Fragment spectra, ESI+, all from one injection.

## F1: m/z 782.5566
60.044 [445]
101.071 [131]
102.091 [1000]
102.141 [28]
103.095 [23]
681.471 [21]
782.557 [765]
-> Small ions: 101.071 C4H9N2O+, 60.044 C2H6NO+. Observed at 7.1 min.

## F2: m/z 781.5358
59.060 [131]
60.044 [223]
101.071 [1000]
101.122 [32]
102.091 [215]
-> Small ions: 102.091 C5H12NO+, 101.071 C4H9N2O+, 60.044 C2H6NO+, 59.060 C2H7N2+. Observed at 7.1 min.

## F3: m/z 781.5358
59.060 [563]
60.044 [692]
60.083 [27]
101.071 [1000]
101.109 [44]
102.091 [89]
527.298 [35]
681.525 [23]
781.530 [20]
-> Small ions: 102.091 C5H12NO+, 101.071 C4H9N2O+, 60.044 C2H6NO+, 59.060 C2H7N2+. Observed at 7.1 min.

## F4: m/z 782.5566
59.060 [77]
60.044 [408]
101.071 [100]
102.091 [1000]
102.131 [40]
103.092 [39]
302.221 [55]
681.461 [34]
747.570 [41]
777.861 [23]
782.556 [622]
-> Small ions: 101.071 C4H9N2O+, 60.044 C2H6NO+, 59.060 C2H7N2+. Observed at 7.2 min.

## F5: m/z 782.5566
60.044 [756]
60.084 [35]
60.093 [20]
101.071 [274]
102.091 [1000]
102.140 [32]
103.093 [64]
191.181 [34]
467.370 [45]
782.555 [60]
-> Small ions: 102.091 C5H12NO+, 101.071 C4H9N2O+, 60.044 C2H6NO+. Observed at 7.2 min.

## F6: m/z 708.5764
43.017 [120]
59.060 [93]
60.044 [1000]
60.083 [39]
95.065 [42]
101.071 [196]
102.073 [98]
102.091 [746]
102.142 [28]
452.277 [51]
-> Small ions: 102.091 C5H12NO+, 101.071 C4H9N2O+, 60.044 C2H6NO+, 59.060 C2H7N2+, 43.017 C2H3O+. Observed at 7.2 min.

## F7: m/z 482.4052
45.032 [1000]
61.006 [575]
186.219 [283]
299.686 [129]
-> Tentative composition C25H56NO7+. A better scan would help confirm this. Observed at 7.2 min.

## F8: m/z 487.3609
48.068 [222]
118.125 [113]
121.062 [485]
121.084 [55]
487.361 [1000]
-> Tentative composition C25H52NaO7+. A better scan would help confirm this. Observed at 7.2 min.
Candidates for C25H52O7 [M+Na]+, with the chance of each: CCCCCCCCCCCCCOCCOCCOCCOCCOCCOCCO (30%); CC(C)CCCCCCCCCCOCCOCCOCCOCCOCCOCCO (3%); other (67%)

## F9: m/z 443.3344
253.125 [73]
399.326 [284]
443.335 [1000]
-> Tentative composition C23H48NaO6+. A better scan would help confirm this. Observed at 7.2 min.

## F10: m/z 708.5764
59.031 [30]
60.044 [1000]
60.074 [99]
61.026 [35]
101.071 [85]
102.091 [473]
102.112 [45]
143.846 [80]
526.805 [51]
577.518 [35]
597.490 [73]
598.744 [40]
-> Small ions: 101.071 C4H9N2O+, 60.044 C2H6NO+. Observed at 7.2 min.

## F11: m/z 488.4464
57.069 [50] = C4H9+
121.063 [131]
138.091 [125] = C8H12NO+
157.807 [8]
418.500 [8]
485.386 [12]
485.654 [25]
485.894 [9]
488.447 [1000] = C32H58NO2+ (precursor)
-> Ion formula C32H58NO2+; adduct and structure open. Class: Phenols. A better scan would help confirm this. Observed at 7.2 min.

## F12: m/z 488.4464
97.100 [113] = C7H13+
109.100 [255] = C8H13+
121.065 [723] = C8H9O+
121.119 [18]
122.061 [51]
135.113 [100]
138.091 [805] = C8H12NO+
138.149 [37]
171.811 [43]
237.105 [26]
333.352 [43] = C24H45+
488.446 [1000] = C32H58NO2+ (precursor)
-> [M+H]+ of C32H57NO2; a weak lead is N-Tetracosanoyltyramine, CCCCCCCCCCCCCCCCCCCCCCCC(=O)NCCc1ccc(O)cc1 or something close to it. Class: Phenols. Observed at 7.2 min.
Candidates for C32H57NO2 [M+H]+, with the chance of each: N-Tetracosanoyltyramine, CCCCCCCCCCCCCCCCCCCCCCCC(=O)NCCc1ccc(O)cc1 (65%); other (35%)

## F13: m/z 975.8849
121.065 [155] = C8H9O+
138.091 [348] = C8H12NO+
233.189 [103] = C16H25O+
273.147 [39]
488.445 [1000] = C32H58NO2+
488.528 [30]
488.787 [35]
489.069 [78]
489.322 [28]
489.445 [139] = C36H57+
532.355 [45]
883.538 [46]
917.529 [47]
-> Tentative composition C64H115N2O4+. Observed at 7.3 min.

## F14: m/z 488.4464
43.054 [106] = C3H7+
71.084 [91]
121.065 [787] = C8H9O+
121.107 [33]
138.091 [1000] = C8H12NO+
138.138 [29]
299.164 [21]
488.445 [766] = C32H58NO2+ (precursor)
-> [M+H]+ of C32H57NO2; a weak lead is N-Tetracosanoyltyramine, CCCCCCCCCCCCCCCCCCCCCCCC(=O)NCCc1ccc(O)cc1 or something close to it. Class: Phenols. Observed at 7.3 min.
Candidates for C32H57NO2 [M+H]+, with the chance of each: N-Tetracosanoyltyramine, CCCCCCCCCCCCCCCCCCCCCCCC(=O)NCCc1ccc(O)cc1 (66%); other (34%)

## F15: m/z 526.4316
45.033 [1000] = C2H5O+
45.069 [53] = C3H9+
45.955 [42]
73.065 [151] = C4H9O+
89.060 [259]
133.086 [307]
281.091 [39]
-> Ion C27H60NO8+, likely [M+NH4]+ of C27H56O8; structure open. Observed at 7.4 min.
Candidates for C27H56O8 [M+NH4]+, with the chance of each: CCCCCCCCCCCCCOCCOCCOCCOCCOCCOCCOCCO (21%); other (79%)

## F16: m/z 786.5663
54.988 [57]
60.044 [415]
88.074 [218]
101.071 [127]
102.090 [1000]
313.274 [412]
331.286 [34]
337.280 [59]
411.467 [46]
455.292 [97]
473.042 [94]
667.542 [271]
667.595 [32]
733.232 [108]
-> Small ions: 101.071 C4H9N2O+, 60.044 C2H6NO+. Observed at 7.4 min.

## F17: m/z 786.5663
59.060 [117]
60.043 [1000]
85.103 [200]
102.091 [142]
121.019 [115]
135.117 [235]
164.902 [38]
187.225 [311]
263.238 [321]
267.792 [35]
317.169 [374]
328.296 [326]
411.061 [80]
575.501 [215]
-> Small ions: 135.117 C10H15+, 102.091 C5H12NO+, 60.043 C2H6NO+, 59.060 C2H7N2+. Observed at 7.4 min.

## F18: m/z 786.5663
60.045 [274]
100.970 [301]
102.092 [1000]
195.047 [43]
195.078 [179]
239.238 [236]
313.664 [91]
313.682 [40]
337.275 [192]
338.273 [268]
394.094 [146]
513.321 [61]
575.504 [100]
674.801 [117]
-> Small ions: 102.092 C5H12NO+, 60.045 C2H6NO+. Observed at 7.4 min.

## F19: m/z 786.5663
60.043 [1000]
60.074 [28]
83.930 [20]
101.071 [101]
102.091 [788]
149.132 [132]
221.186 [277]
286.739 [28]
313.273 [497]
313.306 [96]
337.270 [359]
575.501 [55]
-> Small ions: 149.132 C11H17+, 101.071 C4H9N2O+, 60.043 C2H6NO+. Observed at 7.4 min.

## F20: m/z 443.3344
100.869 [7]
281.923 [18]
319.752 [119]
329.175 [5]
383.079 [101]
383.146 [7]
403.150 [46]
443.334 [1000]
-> Tentative composition C23H48NaO6+. A better scan would help confirm this. Observed at 7.4 min.

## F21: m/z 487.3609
162.982 [41]
186.222 [65]
208.243 [8]
305.156 [189] = C12H26NaO7+
305.223 [10]
487.362 [1000] = C25H52NaO7+ (precursor)
-> Tentative composition C25H52NaO7+. A better scan would help confirm this. Observed at 7.4 min.
Candidates for C25H52O7 [M+Na]+, with the chance of each: CCCCCCCCCCCCCOCCOCCOCCOCCOCCOCCO (30%); other (70%)

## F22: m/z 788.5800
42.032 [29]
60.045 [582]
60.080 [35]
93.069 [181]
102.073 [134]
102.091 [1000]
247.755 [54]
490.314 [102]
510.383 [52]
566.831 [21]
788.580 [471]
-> Small ions: 102.091 C5H12NO+, 93.069 C7H9+, 60.045 C2H6NO+. Observed at 7.4 min.

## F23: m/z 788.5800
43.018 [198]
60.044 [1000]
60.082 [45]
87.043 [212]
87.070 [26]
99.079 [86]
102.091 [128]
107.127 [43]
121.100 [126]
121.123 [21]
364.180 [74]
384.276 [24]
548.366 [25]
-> Small ions: 102.091 C5H12NO+, 60.044 C2H6NO+, 43.018 C2H3O+. Observed at 7.4 min.

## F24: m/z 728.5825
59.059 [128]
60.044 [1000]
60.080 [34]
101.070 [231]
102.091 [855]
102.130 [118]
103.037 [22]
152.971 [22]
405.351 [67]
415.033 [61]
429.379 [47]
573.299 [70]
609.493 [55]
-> Small ions: 60.044 C2H6NO+, 59.059 C2H7N2+. Observed at 7.5 min.

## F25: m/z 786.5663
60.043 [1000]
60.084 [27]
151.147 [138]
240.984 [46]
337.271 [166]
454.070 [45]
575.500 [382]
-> Small ions: 151.147 C11H19+, 60.043 C2H6NO+. Observed at 7.5 min.

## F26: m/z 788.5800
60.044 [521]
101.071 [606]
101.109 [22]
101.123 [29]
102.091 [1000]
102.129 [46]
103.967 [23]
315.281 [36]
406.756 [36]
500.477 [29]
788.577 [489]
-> Small ions: 101.071 C4H9N2O+, 60.044 C2H6NO+. Observed at 7.5 min.

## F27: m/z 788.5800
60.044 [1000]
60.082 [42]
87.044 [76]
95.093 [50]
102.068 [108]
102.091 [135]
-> Small ions: 87.044 C4H7O2+, 60.044 C2H6NO+. Observed at 7.5 min.

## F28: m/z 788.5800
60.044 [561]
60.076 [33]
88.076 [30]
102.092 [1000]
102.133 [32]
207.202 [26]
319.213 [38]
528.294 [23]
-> Small ions: 102.092 C5H12NO+, 60.044 C2H6NO+. Observed at 7.6 min.

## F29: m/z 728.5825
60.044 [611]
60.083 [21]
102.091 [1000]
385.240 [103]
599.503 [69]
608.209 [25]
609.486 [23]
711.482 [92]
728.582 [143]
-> Small ions: 60.044 C2H6NO+. Ranked ion formulas (unconfirmed): C45H78NO6+ (score 0.67, explains 66%). Observed at 7.6 min.

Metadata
Organism or sample type: Thapsia garganica
Preparation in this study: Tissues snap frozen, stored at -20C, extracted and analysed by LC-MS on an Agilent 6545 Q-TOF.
Title: Thapsia Chemical Defense
Tags: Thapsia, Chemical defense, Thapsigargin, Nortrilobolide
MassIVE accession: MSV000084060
